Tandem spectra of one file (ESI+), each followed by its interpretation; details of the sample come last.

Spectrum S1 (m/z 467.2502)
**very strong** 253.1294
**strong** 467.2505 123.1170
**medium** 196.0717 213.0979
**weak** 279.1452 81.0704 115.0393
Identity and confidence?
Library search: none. Ranked ion formulas (unconfirmed): C22H35N4O7+ 0.39; C21H39O11+ 0.21. By mass alone: 123.1170 C9H15+. Eluted at 4.7 min.

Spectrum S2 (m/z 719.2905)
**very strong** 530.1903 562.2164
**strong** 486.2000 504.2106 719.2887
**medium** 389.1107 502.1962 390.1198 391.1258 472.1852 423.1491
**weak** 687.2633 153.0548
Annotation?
Ion formula probably C36H47O15+. This ion alone may not settle the call. Much of the strong signal is not assigned to this ion. Eluted at 4.7 min.

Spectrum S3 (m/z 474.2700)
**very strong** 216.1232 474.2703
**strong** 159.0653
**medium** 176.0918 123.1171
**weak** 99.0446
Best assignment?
Ion formula probably C23H40NO9+. A better scan would help confirm this. Eluted at 4.7 min.
Assigned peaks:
- m/z 123.1171 C9H15+
- m/z 159.0653 C7H11O4+
- m/z 176.0918 C7H14NO4+
- m/z 216.1232 C10H18NO4+
- m/z 474.2703 C23H40NO9+ precursor

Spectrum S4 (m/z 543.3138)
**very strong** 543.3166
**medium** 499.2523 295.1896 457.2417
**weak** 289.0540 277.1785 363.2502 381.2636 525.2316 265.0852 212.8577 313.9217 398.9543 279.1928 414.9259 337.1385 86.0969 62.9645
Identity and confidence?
Ion formula probably C26H48NaO10+. A better scan would help confirm this. Eluted at 4.7 min.
Assigned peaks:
- m/z 277.1785 C15H26NaO3+
- m/z 279.1928 C15H28NaO3+
- m/z 289.0540 C9H14NaO9+
- m/z 295.1896 C15H28NaO4+
- m/z 363.2502 C20H36NaO4+ (C6H12O6 lost)
- m/z 381.2636 C22H37O5+ (C4H11NaO5 lost)
- m/z 457.2417 C21H38NaO9+ (C5H10O lost)
- m/z 499.2523 C23H40NaO10+ (C3H8 lost)
- m/z 543.3166 C26H48NaO10+ precursor

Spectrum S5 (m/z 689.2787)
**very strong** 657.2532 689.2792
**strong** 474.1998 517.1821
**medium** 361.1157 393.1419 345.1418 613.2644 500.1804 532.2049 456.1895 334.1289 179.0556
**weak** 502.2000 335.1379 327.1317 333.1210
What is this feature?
Ion formula probably C34H42N4NaO10+. Eluted at 4.7 min.
Assigned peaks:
- m/z 179.0556 C6H11O6+
- m/z 334.1289 C17H20NO6+
- m/z 456.1895 C25H27N3NaO4+
- m/z 474.1998 C25H29N3NaO5+
- m/z 532.2049 C27H31N3NaO7+ (C7H11NO3 lost)
- m/z 657.2532 C33H38N4NaO9+ (CH4O lost)
- m/z 689.2792 C34H42N4NaO10+ precursor

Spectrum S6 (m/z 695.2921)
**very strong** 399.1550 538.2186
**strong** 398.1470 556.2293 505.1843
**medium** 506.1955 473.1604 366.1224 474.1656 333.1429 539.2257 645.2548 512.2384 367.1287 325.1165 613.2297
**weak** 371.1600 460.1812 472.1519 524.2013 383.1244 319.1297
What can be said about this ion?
Ion C35H43N4O11+, likely [M+H]+ of C35H42N4O11; structure open. A better scan would help confirm this. Eluted at 4.8 min.
Assigned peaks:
- m/z 367.1287 C20H19N2O5+
- m/z 398.1470 C21H22N2O6+•
- m/z 399.1550 C21H23N2O6+
- m/z 473.1604 C28H25O7+
- m/z 474.1656 C26H24N3O6+
- m/z 506.1955 C32H28NO5+ (C3H15N3O6 lost)
- m/z 512.2384 C27H34N3O7+ (C8H9NO4 lost)
- m/z 538.2186 C28H32N3O8+ (C7H11NO3 lost)
- m/z 539.2257 C25H35N2O11+ (C10H8N2 lost)
- m/z 556.2293 C28H34N3O9+ (C7H9NO2 lost)
- m/z 613.2297 C33H33N4O8+ (C2H10O3 lost)
- m/z 645.2548 C34H37N4O9+ (CH6O2 lost)

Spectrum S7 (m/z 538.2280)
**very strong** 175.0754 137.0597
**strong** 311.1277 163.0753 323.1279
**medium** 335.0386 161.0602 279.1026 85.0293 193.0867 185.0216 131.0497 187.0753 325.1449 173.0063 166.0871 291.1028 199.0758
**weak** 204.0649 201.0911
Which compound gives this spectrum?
[M+NH4]+ of C26H32O11; a weak lead is COc1cc(C2Oc3c(OC)cc(C=CCO)cc3C2COC2OC(CO)C(O)C(O)C2O)ccc1O or something close to it. Likely class: 2-arylbenzofuran flavonoids. Eluted at 4.8 min.
Possible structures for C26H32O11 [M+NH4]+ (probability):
- Dehydrodiconiferyl alcohol 4-O-beta-D-glucopyranoside, COc1cc(C2Oc3c(OC)cc(C=CCO)cc3C2CO)ccc1OC1OC(CO)C(O)C(O)C1O (0.30)
- COc1cc(C2Oc3c(OC)cc(C=CCO)cc3C2COC2OC(CO)C(O)C(O)C2O)ccc1O (0.05)
- COc1cc(C2Oc3c(OC)cc(C=CCOC4OC(CO)C(O)C(O)C4O)cc3C2CO)ccc1O (0.05)
- something else (0.60)
Assigned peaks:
- m/z 85.0293 C4H5O2+
- m/z 131.0497 C9H7O+
- m/z 137.0597 C8H9O2+
- m/z 161.0602 C10H9O2+
- m/z 163.0753 C10H11O2+
- m/z 166.0871 C9H12NO2+
- m/z 175.0754 C11H11O2+
- m/z 187.0753 C12H11O2+
- m/z 193.0867 C11H13O3+
- m/z 199.0758 C13H11O2+
- m/z 279.1026 C18H15O3+
- m/z 291.1028 C19H15O3+
- m/z 311.1277 C19H19O4+
- m/z 325.1449 C20H21O4+

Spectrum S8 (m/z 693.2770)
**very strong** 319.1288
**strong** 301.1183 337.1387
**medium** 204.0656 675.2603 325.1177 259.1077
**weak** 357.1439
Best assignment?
Ion C35H41N4O11+, likely [M+H]+ of C35H40N4O11; structure open. Likely class: Tetrapyrroles and derivatives. Eluted at 4.8 min.
Possible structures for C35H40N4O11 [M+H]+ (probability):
- COC(=O)C1C(=O)c2c([nH]c(Cc3[nH]c(C=O)c(C)c3CCO)c2C)C1c1[nH]c(C=C2NC(=O)C(C(O)CO)=C2CO)c(C)c1CCC(=O)O (in silico) (0.11)
- something else (0.89)
Assigned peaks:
- m/z 204.0656 C11H10NO3+
- m/z 259.1077 C14H15N2O3+
- m/z 301.1183 C16H17N2O4+
- m/z 319.1288 C16H19N2O5+
- m/z 325.1177 C18H17N2O4+
- m/z 337.1387 C16H21N2O6+

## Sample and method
Species named by the depositors: Viridiplantae
Acquired on: Orbitrap Fusion
Setting: botanical garden, adult live plants
Project: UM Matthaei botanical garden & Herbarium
Tags: Plant peptides
